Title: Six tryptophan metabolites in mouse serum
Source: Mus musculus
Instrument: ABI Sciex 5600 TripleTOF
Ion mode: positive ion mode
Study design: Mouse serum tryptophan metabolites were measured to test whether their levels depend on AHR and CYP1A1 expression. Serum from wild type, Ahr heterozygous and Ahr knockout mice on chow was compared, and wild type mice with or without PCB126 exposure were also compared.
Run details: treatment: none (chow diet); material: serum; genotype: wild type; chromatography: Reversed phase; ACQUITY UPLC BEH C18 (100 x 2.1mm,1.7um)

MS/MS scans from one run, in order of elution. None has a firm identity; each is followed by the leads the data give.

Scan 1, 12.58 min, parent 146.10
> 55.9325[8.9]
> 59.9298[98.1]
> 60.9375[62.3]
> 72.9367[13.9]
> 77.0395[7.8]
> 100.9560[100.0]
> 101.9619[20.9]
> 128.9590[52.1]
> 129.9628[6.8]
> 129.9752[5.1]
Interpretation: Likely inorganic or metal-containing ion. This scan alone may not settle the call. Confidence 0.78.

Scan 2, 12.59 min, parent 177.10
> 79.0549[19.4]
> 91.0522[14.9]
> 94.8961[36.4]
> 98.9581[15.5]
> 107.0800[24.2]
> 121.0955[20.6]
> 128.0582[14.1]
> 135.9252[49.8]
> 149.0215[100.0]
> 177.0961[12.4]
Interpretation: Likely inorganic or metal-containing ion. This scan alone may not settle the call. Confidence 0.78.

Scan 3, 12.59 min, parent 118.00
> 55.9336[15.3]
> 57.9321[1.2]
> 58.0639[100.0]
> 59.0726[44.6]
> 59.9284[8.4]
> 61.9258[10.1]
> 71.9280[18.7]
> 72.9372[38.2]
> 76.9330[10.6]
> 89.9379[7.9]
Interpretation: Likely inorganic or metal-containing ion. This scan alone may not settle the call. Confidence 0.78.

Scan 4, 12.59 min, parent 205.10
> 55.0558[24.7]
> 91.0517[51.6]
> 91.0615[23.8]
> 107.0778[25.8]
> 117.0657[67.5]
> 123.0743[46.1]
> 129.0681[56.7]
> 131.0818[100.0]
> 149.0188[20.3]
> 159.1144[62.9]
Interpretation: Low-mass fragments fit 131.0818 C5H11N2O2+, 117.0657 C4H9N2O2+.

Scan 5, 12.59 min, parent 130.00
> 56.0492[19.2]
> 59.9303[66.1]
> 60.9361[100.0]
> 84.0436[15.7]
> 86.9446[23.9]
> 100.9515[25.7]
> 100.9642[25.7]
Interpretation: Likely inorganic or metal-containing ion. This scan alone may not settle the call. Confidence 0.78.

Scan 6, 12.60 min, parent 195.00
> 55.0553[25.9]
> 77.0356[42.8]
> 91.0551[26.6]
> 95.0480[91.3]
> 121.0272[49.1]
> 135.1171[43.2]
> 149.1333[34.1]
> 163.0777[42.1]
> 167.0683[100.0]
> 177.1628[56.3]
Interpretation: No confident match or formula.

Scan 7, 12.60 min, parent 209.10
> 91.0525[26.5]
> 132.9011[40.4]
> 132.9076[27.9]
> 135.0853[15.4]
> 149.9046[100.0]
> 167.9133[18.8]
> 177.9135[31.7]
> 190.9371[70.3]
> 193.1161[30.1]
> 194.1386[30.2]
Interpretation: Likely inorganic or metal-containing ion. This scan alone may not settle the call. Confidence 0.78.

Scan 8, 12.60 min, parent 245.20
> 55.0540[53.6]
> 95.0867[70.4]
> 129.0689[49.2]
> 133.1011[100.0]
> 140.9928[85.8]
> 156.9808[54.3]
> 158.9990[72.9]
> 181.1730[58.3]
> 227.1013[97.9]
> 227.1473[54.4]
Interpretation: Low-mass fragments fit 133.1011 C10H13+, 55.0540 C4H7+.
